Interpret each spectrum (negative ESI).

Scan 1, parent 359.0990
111.0107 97
134.0377 123 C8H6O2-•
135.0453 999 C8H7O2-
Interpretation: Best ion formula, uncertain: C15H19O10-. Elutes at 0.9 min. Energy setting: 30.

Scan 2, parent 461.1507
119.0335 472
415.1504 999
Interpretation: Composition C16H29O15-; not identified further. A better scan would help confirm this. Elutes at 1.0 min. Energy setting: 30.

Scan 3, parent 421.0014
111.0081 999 C5H3O3-
191.0203 304 C6H7O7-
191.0559 830 C7H11O6-
Interpretation: Best ion formula, uncertain: C15H14ClO10S-. This ion alone may not settle the call. The spectrum may be mixed. Elutes at 0.9 min. Energy setting: 30.

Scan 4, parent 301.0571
125.0238 682 C6H5O3-
149.9954 519
168.0061 999 C7H4O5-•
Interpretation: C12H13O9-; most likely C12H14O9 as [M-H]-. No structure assigned. Elutes at 1.3 min. Energy setting: 30.

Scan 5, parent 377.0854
110.9867 148
191.0555 999 C7H11O6-
Interpretation: Best ion formula, uncertain: C11H22O12P-. A better scan would help confirm this. Elutes at 0.9 min. Energy setting: 30.

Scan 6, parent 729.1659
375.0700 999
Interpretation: Composition C32H34NaO18-; not identified further. This ion alone may not settle the call. Elutes at 1.3 min. Energy setting: 30.

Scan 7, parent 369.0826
135.0451 736 C8H7O2-
179.0382 153
207.0507 999 C7H11O7-
Interpretation: C16H17O10-; most likely C16H18O10 as [M-H]-. No structure assigned. Elutes at 1.3 min. Energy setting: 30.
Possible structures for C16H18O10 [M-H]- (probability): O=C(C=Cc1ccc(O)c(O)c1)OC1CC(O)(C(=O)O)C(O)C(O)C1O (0.21); O=C(C=Cc1ccc(O)c(O)c1)OC1C(O)C(O)CC(O)(C(=O)O)C1O (in silico) (0.09); not listed (0.70)

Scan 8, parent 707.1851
179.0348 143 C9H7O4-
191.0551 443 C7H11O6-
353.0880 999 C16H17O9-
Interpretation: Composition C32H35O18-; not identified further. Elutes at 1.3 min. Energy setting: 30.

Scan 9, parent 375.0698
134.0368 162 C8H6O2-•
135.0447 521 C8H7O2-
140.0736 20
157.0269 460 C8H6NaO2-
161.0231 98
179.0350 533 C9H7O4- caffeate
201.0163 999 C9H6NaO4-
375.0714 273 precursor
Interpretation: Likely Chlorogenic Acid, O=C(C=Cc1ccc(O)c(O)c1)OC1CC(O)(C(=O)O)CC(O)C1O (C16H18O9, [M+Na-2H]-). Class: Cinnamic acids and derivatives. This ion alone may not settle the call. Elutes at 1.4 min. Energy setting: 30.

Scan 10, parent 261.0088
119.0502 999 C8H7O-
135.0435 759
163.0400 465 C9H7O3-
Interpretation: Best ion formula, uncertain: C9H9O7S-. A better scan would help confirm this. Elutes at 1.2 min. Energy setting: 30.
Possible structures for C9H10O7S [M-H]- (probability): Dihydro caffeic acid 3-O-sulfate, O=C(O)CCc1ccc(O)c(OS(=O)(=O)O)c1 (0.09); Tichocarpol A, O=C(O)C(Cc1ccc(O)cc1)OS(=O)(=O)O (0.03); not listed (0.88)

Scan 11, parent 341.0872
135.0458 999 C8H7O2-
161.0243 961 C9H5O3-
Interpretation: C15H17O9-; most likely C15H18O9 as [M-H]-. No structure assigned. Class: Cinnamic acids and derivatives. The spectrum may be mixed. Elutes at 1.1 min. Energy setting: 30.
Possible structures for C15H18O9 [M-H]- (probability): Caffeic acid hexoside, O=C(C=Cc1ccc(O)c(O)c1)OC1OC(CO)C(O)C(O)C1O (0.11); O=CC(OC(=O)C=Cc1ccc(O)c(O)c1)C(O)C(O)C(O)CO (0.04); not listed (0.85)

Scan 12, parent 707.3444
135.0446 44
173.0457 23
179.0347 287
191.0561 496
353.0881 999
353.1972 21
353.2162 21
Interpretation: Tentative formulas, best first: C40H51O11- (score 0.35, explains 96%). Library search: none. The spectrum may be mixed. Elutes at 1.4 min. Energy setting: 30.

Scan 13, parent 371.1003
133.0134 97 C4H5O5-
135.0433 137
173.0444 72 C7H9O5-
191.0557 999 C7H11O6-
Interpretation: Best ion formula, uncertain: C16H19O10-. Elutes at 1.0 min. Energy setting: 30.
Possible structures for C16H20O10 [M-H]- (probability): O=C(CC(O)c1ccc(O)c(O)c1)OC1CC(O)(C(=O)O)CC(O)C1O (0.13); not listed (0.87)

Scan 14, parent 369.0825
135.0451 357 C8H7O2-
179.0350 100 C9H7O4-
191.0563 51 C7H11O6-
207.0505 999 C7H11O7-
Interpretation: C16H17O10-; most likely C16H18O10 as [M-H]-. No structure assigned. Elutes at 0.9 min. Energy setting: 30.
Possible structures for C16H18O10 [M-H]- (probability): O=C(C=Cc1ccc(O)c(O)c1)OC1CC(O)(C(=O)O)C(O)C(O)C1O (0.21); O=C(C=Cc1ccc(O)c(O)c1)OC1C(O)C(O)CC(O)(C(=O)O)C1O (in silico) (0.09); not listed (0.70)

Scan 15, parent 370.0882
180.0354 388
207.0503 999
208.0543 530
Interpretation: C16H17O10-; most likely C16H18O10 as [M-H]-. No structure assigned. What was isolated is the M+1 isotope of that ion. Elutes at 0.9 min. Energy setting: 30.

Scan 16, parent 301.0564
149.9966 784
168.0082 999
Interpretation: Composition C12H13O9-; not identified further. A better scan would help confirm this. Much of the strong signal is not assigned to this ion. Elutes at 1.1 min. Energy setting: 30.

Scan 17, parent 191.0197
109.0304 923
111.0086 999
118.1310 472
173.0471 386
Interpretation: Composition C6H7O7-; not identified further. A better scan would help confirm this. The spectrum may be mixed. Elutes at 1.1 min. Energy setting: 30.

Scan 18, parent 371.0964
135.0453 500 C8H7O2-
173.0444 162 C7H9O5-
191.0558 999 C7H11O6-
Interpretation: C16H19O10-; most likely C16H20O10 as [M-H]-. No structure assigned. Class: Organooxygen compounds. Elutes at 0.9 min. Energy setting: 30.
Possible structures for C16H20O10 [M-H]- (probability): O=C(CC(O)c1ccc(O)c(O)c1)OC1CC(O)(C(=O)O)CC(O)C1O (0.25); O=C(O)C(Cc1ccc(O)c(O)c1)OC1CC(O)(C(=O)O)CC(O)C1O (0.03); not listed (0.72)

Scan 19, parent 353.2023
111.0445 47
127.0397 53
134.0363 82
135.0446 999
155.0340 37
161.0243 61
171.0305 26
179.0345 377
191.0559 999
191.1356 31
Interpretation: Tentative formulas, best first: C16H33O6S- (score 0.10, explains 94%). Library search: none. The spectrum may be mixed. Elutes at 1.3 min. Energy setting: 30.

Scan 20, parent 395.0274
153.0184 999 C7H5O4-
241.0023 475 C6H9O8S-
Interpretation: Composition C13H15O12S-; not identified further. Elutes at 1.2 min. Energy setting: 30.

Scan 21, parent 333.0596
152.9961 999 C3H6O5P-
241.0126 999 C6H10O8P-
Interpretation: C9H18O11P-; most likely C9H19O11P as [M-H]-. No structure assigned. Elutes at 0.9 min. Energy setting: 30.
Possible structures for C9H19O11P [M-H]- (probability): Glycerylphosphoinositol, O=P(O)(OCC(O)CO)OC1C(O)C(O)C(O)C(O)C1O (0.49); O=P(O)(OCC(O)CO)OC1OC(CO)C(O)C(O)C1O (0.07); O=P(O)(OC(CO)CO)OC1C(O)C(O)C(O)C(O)C1O (in silico) (0.03); not listed (0.41)

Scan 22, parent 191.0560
108.0207 999 C6H4O2-•
109.0272 751
191.0555 554 precursor
Interpretation: Tentatively Conduritol, OC1C=CC(O)C(O)C1O (C6H10O4, [M+HCOO]-). A better scan would help confirm this. Elutes at 1.1 min. Energy setting: 30.
Possible structures for C6H10O4 [M+HCOO]- (probability): Conduritol, OC1C=CC(O)C(O)C1O (0.57); not listed (0.43)

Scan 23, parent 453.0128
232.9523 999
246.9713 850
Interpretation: Reads as inorganic or metal-containing ion. A better scan would help confirm this. Elutes at 1.3 min. Energy setting: 30.

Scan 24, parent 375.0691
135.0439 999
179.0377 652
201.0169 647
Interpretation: Composition C16H16NaO9-; not identified further. This ion alone may not settle the call. Elutes at 1.2 min. Energy setting: 30.

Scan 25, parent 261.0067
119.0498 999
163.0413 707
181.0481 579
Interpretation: Best ion formula, uncertain: C9H9O7S-. A better scan would help confirm this. Elutes at 1.2 min. Energy setting: 30.

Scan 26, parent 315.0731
108.0207 999 C6H4O2-•
152.0120 574 C7H4O4-•
242.2157 178
Interpretation: [M-H]- of C13H16O9; probably gentisic acid 5-O-beta-glucoside, O=C(O)c1cc(OC2OC(CO)C(O)C(O)C2O)ccc1O or a near isomer. Elutes at 1.1 min. Energy setting: 30.
Possible structures for C13H16O9 [M-H]- (probability): gentisic acid 5-O-beta-glucoside, O=C(O)c1cc(OC2OC(CO)C(O)C(O)C2O)ccc1O (0.18); 2,5-dihydroxybenzoic acid 2-O-glucoside, O=C(O)c1cc(O)ccc1OC1OC(CO)C(O)C(O)C1O (0.04); not listed (0.78)

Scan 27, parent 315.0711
108.0213 999 C6H4O2-•
152.0120 636 C7H4O4-•
153.0212 263
Interpretation: C13H15O9-; most likely C13H16O9 as [M-H]-. No structure assigned. Class: Organooxygen compounds. Elutes at 1.2 min. Energy setting: 30.
Possible structures for C13H16O9 [M-H]- (probability): gentisic acid 5-O-beta-glucoside, O=C(O)c1cc(OC2OC(CO)C(O)C(O)C2O)ccc1O (0.15); Protocatechuic acid 4-O-beta-glucoside, O=C(O)c1ccc(OC2OC(CO)C(O)C(O)C2O)c(O)c1 (0.04); 2,3-dihydroxybenzoic acid 3-O-glucoside, O=C(O)c1cccc(OC2OC(CO)C(O)C(O)C2O)c1O (0.03); 2,5-dihydroxybenzoic acid 2-O-glucoside, O=C(O)c1cc(O)ccc1OC1OC(CO)C(O)C(O)C1O (0.03); not listed (0.75)

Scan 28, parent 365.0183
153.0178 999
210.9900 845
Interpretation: Composition C12H13O11S-; not identified further. A better scan would help confirm this. Elutes at 1.4 min. Energy setting: 30.

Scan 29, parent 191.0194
108.0213 263
109.0304 389
111.0080 999 C5H3O3-
Interpretation: [M-H]- of C6H8O7; a weak lead is Citric acid, O=C(O)CC(O)(CC(=O)O)C(=O)O or something close to it. The spectrum may be mixed. Elutes at 1.0 min. Energy setting: 30.
Possible structures for C6H8O7 [M-H]- (probability): Citric acid, O=C(O)CC(O)(CC(=O)O)C(=O)O (0.41); Glucaro-1,4-lactone, O=C1OC(C(O)C(=O)O)C(O)C1O (0.05); 4,5,6-trihydroxy-3-oxooxane-2-carboxylic acid, O=C(O)C1OC(O)C(O)C(O)C1=O (0.04); not listed (0.50)

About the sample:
Organism: Ipomoea batatas
MS platform: Shimadzu LCMS-9030
Study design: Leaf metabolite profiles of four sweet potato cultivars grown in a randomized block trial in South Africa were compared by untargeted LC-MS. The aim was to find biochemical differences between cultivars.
Sample: method: reversed-phase C18, negative mode, Shimadzu LCMS-9030 qTOF; strain: Jane; material: leaves; extract: 80% methanol; sample source: leaves Biological Replication
Dataset: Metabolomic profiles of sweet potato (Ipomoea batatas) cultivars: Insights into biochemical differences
